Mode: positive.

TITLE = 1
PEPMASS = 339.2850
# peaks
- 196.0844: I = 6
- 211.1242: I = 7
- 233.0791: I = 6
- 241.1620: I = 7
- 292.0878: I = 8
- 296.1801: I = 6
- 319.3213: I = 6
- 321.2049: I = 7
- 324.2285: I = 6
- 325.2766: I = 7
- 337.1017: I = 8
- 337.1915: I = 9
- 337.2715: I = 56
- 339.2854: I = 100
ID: Ion formula probably C21H39O3+. This scan alone may not settle the call. Retention 10.2 min.

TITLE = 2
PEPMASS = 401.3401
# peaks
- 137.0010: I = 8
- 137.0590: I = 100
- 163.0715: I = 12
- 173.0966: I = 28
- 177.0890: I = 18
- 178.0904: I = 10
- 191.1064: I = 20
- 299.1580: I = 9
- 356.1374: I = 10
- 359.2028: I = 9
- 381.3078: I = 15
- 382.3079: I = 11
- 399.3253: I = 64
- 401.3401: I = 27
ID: Ion formula probably C27H45O2+. Retention 10.3 min.
Chance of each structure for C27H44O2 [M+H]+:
CC(=CCCC1(C)CCc2cc(O)cc(C)c2O1)CCCC(C)CCCC(C)C 20%
CC(=CCCC(C)CCCC1(C)CCc2cc(O)cc(C)c2O1)CCCC(C)C 17%
CC(C)=CCCC(C)CCCC(C)CCCC1(C)CCc2cc(O)cc(C)c2O1 13%
Cc1cc(O)cc2c1OC(C)(C=CCC(C)CCCC(C)CCCC(C)C)CC2 8%
not listed 42%
Peaks:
401.3401 C27H45O2+ precursor
191.1064 C12H15O2+
177.0890 C11H13O2+
173.0966 C12H13O+
137.0590 C8H9O2+

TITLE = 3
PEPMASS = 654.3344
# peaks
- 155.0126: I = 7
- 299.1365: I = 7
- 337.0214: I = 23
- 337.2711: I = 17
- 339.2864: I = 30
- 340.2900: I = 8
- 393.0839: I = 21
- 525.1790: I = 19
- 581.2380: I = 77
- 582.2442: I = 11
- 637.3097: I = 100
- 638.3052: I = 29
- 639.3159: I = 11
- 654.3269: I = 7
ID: Precursor loses NH3 to 637.3097. Candidate ion formulas, none certain: C35H48N3O9+ 0.21; C33H49N3NaO9+ 0.08. Retention 10.3 min.

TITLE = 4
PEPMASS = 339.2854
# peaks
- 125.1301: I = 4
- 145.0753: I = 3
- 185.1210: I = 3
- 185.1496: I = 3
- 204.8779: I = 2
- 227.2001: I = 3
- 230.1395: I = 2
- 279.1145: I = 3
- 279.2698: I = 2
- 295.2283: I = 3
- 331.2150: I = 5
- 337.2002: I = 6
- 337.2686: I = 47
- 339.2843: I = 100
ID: Ion formula C21H39O3+; adduct and structure open. This scan alone may not settle the call. Retention 10.3 min.

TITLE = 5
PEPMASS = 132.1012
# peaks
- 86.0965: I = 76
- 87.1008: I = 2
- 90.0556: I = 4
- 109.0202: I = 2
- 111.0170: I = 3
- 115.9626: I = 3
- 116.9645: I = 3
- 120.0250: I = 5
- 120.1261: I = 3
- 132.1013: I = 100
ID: Tentatively Leucine, CC(C)CC(N)C(=O)O or a related isomer (C6H13NO2, [M+H]+). Retention 10.4 min.
Chance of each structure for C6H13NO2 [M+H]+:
Leucine, CC(C)CC(N)C(=O)O 63%
Isoleucine, CCC(C)C(N)C(=O)O 6%
not listed 31%
Peaks:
132.1013 C6H14NO2+ precursor
90.0556 C3H8NO2+ loss of C3H6
86.0965 C5H12N+ loss of CH2O2

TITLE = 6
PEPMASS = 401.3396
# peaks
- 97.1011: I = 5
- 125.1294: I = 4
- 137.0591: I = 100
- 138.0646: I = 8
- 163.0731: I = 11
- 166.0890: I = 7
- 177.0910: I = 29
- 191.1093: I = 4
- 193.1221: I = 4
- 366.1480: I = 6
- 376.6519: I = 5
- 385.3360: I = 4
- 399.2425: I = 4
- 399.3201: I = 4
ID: Likely formula C27H44O2 ([M+H]+, ion C27H45O2+). Retention 10.3 min.
Chance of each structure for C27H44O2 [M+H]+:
CC(=CCCC(C)CCCC1(C)CCc2cc(O)cc(C)c2O1)CCCC(C)C 30%
not listed 70%
Peaks:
193.1221 C12H17O2+
177.0910 C11H13O2+
163.0731 C10H11O2+
137.0591 C8H9O2+
97.1011 C7H13+

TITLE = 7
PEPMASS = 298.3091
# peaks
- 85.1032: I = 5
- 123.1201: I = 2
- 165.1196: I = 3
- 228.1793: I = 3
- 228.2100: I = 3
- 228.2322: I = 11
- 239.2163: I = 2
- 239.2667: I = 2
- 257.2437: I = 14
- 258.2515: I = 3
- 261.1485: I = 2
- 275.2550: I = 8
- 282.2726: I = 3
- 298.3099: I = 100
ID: Ion formula probably C19H40NO+. Retention 10.3 min.

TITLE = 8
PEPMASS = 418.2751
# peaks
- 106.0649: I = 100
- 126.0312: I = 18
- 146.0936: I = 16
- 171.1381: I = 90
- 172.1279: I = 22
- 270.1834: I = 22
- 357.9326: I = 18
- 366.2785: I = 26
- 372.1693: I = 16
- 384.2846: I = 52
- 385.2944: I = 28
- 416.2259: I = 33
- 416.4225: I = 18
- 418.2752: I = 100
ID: Precursor loses H2S to 384.2846. Candidate ion formulas, none certain: C25H40NO2S+ 0.10. Retention 10.2 min.

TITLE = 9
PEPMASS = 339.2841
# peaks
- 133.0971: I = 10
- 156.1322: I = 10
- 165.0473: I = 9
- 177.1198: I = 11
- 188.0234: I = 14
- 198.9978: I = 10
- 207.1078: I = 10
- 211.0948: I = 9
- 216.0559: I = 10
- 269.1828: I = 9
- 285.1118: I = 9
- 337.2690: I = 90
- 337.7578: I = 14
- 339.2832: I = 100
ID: Ion formula probably C21H39O3+. This scan alone may not settle the call. Retention 10.2 min.

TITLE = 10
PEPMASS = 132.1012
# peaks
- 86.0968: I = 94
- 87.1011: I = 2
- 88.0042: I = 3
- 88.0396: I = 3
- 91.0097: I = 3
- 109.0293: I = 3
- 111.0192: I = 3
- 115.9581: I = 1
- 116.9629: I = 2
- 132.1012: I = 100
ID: Tentatively Leucine, CC(C)CC(N)C(=O)O or a related isomer (C6H13NO2, [M+H]+). Likely class: Carboxylic acids and derivatives. Retention 10.4 min.
Chance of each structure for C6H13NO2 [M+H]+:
Leucine, CC(C)CC(N)C(=O)O 64%
Isoleucine, CCC(C)C(N)C(=O)O 6%
not listed 30%
Peaks:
132.1012 C6H14NO2+ precursor
86.0968 C5H12N+ loss of CH2O2

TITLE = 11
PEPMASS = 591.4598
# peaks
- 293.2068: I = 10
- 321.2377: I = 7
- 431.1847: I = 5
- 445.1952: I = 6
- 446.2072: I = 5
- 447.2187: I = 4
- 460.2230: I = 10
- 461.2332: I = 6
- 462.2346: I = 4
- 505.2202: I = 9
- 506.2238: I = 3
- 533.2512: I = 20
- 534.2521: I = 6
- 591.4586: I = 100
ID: Ion formula probably C34H64NaO6+. Retention 10.1 min.

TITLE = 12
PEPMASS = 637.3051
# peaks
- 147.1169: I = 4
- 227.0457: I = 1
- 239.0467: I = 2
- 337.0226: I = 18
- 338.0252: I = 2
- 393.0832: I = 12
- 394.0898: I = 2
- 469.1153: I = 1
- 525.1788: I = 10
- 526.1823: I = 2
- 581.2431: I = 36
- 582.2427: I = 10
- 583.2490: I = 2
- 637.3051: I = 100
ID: Ion formula probably C33H51O8P2+. Retention 10.2 min.
Peaks:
637.3051 C33H51O8P2+ precursor
581.2431 C29H43O8P2+ loss of C4H8
525.1788 C25H35O8P2+
393.0832 C15H23O8P2+
147.1169 C11H15+

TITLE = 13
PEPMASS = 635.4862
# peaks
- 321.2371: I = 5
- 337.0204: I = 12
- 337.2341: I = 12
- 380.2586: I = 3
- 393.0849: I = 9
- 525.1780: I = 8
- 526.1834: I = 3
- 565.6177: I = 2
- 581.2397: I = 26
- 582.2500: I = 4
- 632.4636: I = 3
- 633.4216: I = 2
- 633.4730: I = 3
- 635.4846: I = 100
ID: Ion formula C36H68NaO7+; adduct and structure open. Retention 10.4 min.

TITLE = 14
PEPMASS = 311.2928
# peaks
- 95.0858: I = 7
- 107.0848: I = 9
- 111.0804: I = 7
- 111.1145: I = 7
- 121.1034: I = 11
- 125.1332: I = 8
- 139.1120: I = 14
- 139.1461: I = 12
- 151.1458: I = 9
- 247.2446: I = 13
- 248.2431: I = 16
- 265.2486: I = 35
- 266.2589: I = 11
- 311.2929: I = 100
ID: Likely formula C20H38O2 ([M+H]+, ion C20H39O2+). Retention 10.4 min.
Peaks:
311.2929 C20H39O2+ precursor
265.2486 C18H33O+ loss of C2H6O
151.1458 C11H19+
139.1461 C10H19+
139.1120 C9H15O+
125.1332 C9H17+
111.1145 C8H15+
111.0804 C7H11O+
107.0848 C8H11+
95.0858 C7H11+

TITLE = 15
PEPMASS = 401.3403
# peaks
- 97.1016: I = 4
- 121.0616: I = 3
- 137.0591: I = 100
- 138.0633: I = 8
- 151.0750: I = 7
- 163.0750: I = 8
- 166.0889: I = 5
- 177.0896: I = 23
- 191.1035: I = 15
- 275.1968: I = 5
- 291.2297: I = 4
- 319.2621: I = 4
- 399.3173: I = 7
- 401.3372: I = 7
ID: Ion formula C27H45O2+; adduct and structure open. This scan alone may not settle the call. Retention 10.3 min.
Peaks:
401.3372 C27H45O2+ precursor
291.2297 C19H31O2+
275.1968 C18H27O2+
191.1035 C12H15O2+
177.0896 C11H13O2+
163.0750 C10H11O2+
151.0750 C9H11O2+
137.0591 C8H9O2+
97.1016 C7H13+

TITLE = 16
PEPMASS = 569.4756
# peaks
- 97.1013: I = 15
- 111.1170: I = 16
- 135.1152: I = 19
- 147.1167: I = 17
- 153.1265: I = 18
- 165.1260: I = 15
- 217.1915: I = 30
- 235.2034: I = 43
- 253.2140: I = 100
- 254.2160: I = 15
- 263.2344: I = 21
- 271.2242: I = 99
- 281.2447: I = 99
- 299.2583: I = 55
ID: Ion formula probably C34H65O6+. Retention 10.2 min.
Peaks:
299.2583 C18H35O3+
281.2447 C18H33O2+
271.2242 C16H31O3+
263.2344 C18H31O+
253.2140 C16H29O2+
235.2034 C16H27O+
217.1915 C16H25+
165.1260 C11H17O+
153.1265 C10H17O+
147.1167 C11H15+
135.1152 C10H15+
111.1170 C8H15+
97.1013 C7H13+

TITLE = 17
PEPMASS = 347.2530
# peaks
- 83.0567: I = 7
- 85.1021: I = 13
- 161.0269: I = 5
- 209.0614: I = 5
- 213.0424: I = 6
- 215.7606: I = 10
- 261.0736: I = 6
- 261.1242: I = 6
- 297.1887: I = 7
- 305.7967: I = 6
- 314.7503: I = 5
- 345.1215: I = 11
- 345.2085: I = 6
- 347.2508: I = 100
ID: Ion formula probably C20H36NaO3+. This scan alone may not settle the call. Retention 10.2 min.

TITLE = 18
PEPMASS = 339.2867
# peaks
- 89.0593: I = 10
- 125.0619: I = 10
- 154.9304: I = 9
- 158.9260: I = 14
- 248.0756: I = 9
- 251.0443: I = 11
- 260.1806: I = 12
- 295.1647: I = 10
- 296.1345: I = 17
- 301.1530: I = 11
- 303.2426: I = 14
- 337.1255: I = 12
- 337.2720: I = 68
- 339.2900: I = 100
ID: Ion formula C21H39O3+; adduct and structure open. This scan alone may not settle the call. Retention 10.4 min.

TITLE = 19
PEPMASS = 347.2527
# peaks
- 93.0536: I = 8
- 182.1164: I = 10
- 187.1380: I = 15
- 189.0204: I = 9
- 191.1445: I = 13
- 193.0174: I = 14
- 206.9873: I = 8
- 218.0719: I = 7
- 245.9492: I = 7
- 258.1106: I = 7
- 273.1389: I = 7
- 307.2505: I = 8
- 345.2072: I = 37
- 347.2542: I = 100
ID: Ion formula probably C20H36NaO3+. This scan alone may not settle the call. Retention 10.2 min.

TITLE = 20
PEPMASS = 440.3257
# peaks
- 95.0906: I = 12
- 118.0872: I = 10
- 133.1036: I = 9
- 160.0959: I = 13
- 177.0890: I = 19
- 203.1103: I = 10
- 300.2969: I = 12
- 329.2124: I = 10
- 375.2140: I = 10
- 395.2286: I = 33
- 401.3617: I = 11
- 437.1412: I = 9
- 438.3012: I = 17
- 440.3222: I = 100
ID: Fragments with one fitting formula: 118.0872 C5H12NO2+. Retention 10.3 min.

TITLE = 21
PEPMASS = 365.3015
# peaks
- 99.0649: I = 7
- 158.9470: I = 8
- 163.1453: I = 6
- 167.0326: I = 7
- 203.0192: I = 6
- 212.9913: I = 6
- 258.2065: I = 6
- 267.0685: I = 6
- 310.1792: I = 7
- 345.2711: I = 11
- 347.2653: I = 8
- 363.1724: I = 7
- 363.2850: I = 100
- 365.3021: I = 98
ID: Ion formula C21H42NaO3+; adduct and structure open. Another ion of the same compound would help confirm this. Retention 10.4 min.

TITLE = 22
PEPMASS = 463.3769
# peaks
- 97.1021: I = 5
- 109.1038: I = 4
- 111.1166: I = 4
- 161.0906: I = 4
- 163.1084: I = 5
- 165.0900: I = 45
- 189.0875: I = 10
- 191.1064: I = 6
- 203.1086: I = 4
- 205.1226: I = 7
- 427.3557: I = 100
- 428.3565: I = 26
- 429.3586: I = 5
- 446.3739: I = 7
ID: Tentatively Cc1c(C)c2c(c(C)c1O)CCC(C)(CCCC(C)CCCC(C)(O)CCCC(C)(C)O)O2 or a related isomer (C29H50O4, [M+H]+). Likely class: Prenol lipids. Retention 10.1 min.
Chance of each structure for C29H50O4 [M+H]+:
Cc1c(C)c2c(c(C)c1O)CCC(C)(CCCC(C)CCCC(C)(O)CCCC(C)(C)O)O2 37%
CC1=C(C)C(=O)C(CCC(C)(O)CCCC(C)CCCC(C)CCCC(C)(C)O)=C(C)C1=O 10%
Cc1c(C)c2c(c(C)c1O)CCC(C)(CCCC(C)CC(O)CC(C)CCCC(C)(C)O)O2 9%
Cc1c(C)c2c(c(C)c1O)CC(O)C(C)(CCCC(C)CCCC(C)CCCC(C)CO)O2 (in silico) 4%
not listed 40%
Peaks:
427.3557 C29H47O2+ loss of 2 H2O
205.1226 C13H17O2+
191.1064 C12H15O2+
165.0900 C10H13O2+
111.1166 C8H15+
97.1021 C7H13+

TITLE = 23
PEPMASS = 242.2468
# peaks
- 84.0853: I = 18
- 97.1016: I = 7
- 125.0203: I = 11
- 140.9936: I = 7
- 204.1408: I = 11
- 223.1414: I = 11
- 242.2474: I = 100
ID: Ion formula probably C15H32NO+. This scan alone may not settle the call. Retention 10.2 min.

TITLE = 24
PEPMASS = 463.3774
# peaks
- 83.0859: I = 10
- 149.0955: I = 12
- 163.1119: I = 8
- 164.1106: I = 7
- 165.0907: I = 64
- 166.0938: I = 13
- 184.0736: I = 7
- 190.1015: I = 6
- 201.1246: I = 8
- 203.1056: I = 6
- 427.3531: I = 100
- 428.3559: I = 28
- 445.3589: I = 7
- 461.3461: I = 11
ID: Tentatively Cc1c(C)c2c(c(C)c1O)CCC(C)(CCCC(C)CCCC(C)(O)CCCC(C)(C)O)O2 or a related isomer (C29H50O4, [M+H]+). Retention 10.2 min.
Chance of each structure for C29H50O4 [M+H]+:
Cc1c(C)c2c(c(C)c1O)CCC(C)(CCCC(C)CCCC(C)(O)CCCC(C)(C)O)O2 37%
CC1=C(C)C(=O)C(CCC(C)(O)CCCC(C)CCCC(C)CCCC(C)(C)O)=C(C)C1=O 10%
Cc1c(C)c2c(c(C)c1O)CCC(C)(CCCC(C)CC(O)CC(C)CCCC(C)(C)O)O2 9%
Cc1c(C)c2c(c(C)c1O)CC(O)C(C)(CCCC(C)CCCC(C)CCCC(C)CO)O2 (in silico) 4%
not listed 40%
Peaks:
427.3531 C29H47O2+ loss of 2 H2O
203.1056 C13H15O2+
201.1246 C14H17O+
165.0907 C10H13O2+
163.1119 C11H15O+
149.0955 C10H13O+
83.0859 C6H11+

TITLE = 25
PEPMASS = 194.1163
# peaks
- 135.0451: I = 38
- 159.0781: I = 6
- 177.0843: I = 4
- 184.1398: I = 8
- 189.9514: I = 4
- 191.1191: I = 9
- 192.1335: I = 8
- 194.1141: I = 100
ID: Ion formula probably C11H16NO2+. Retention 10.2 min.
Peaks:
159.0781 C11H11O+ loss of H2O + NH3
135.0451 C8H7O2+ loss of C3H9N

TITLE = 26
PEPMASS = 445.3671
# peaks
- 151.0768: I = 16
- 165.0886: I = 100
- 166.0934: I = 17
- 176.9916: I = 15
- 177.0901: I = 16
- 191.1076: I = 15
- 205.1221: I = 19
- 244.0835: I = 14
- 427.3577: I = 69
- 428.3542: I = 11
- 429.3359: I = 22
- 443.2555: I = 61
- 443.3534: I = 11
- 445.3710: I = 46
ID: Ion formula C29H49O3+; adduct and structure open. This scan alone may not settle the call. Retention 10.4 min.
Peaks:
429.3359 C28H45O3+ loss of CH4
427.3577 C29H47O2+ loss of H2O
205.1221 C13H17O2+
191.1076 C12H15O2+
177.0901 C11H13O2+
165.0886 C10H13O2+

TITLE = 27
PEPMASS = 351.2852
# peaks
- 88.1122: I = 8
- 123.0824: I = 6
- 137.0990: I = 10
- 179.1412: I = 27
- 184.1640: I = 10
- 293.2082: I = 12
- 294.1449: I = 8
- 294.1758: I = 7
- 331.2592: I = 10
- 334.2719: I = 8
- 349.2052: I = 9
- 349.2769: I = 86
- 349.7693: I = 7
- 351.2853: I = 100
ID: Ion formula C20H40NaO3+; adduct and structure open. Another ion of the same compound would help confirm this. Retention 10.4 min.

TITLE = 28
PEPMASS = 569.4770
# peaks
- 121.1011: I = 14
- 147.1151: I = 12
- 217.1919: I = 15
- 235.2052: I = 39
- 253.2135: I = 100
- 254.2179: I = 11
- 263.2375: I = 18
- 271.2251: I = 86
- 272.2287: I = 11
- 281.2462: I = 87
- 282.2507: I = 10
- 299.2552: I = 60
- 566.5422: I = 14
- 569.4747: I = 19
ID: Ion formula probably C34H65O6+. Retention 10.2 min.
Peaks:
569.4747 C34H65O6+ precursor
299.2552 C18H35O3+
281.2462 C18H33O2+
271.2251 C16H31O3+
263.2375 C18H31O+
253.2135 C16H29O2+
235.2052 C16H27O+
217.1919 C16H25+
147.1151 C11H15+
121.1011 C9H13+

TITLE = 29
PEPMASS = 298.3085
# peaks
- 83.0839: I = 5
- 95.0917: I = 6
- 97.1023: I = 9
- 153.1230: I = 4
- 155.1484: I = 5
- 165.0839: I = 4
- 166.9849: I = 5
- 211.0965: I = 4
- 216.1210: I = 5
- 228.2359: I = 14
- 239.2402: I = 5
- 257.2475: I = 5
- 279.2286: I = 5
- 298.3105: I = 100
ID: Ion formula probably C19H40NO+. This scan alone may not settle the call. Retention 10.4 min.

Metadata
Organism or sample type: Mus musculus
MS platform: maXis
Sample: treatment: normal chow diet; material: feces; extract: ethanol-water (9:1); time: 6 months; antibiotics: none; strain: C57Bl/6; method: reverse phase C18, ESI positive, maXis Impact HD
Project: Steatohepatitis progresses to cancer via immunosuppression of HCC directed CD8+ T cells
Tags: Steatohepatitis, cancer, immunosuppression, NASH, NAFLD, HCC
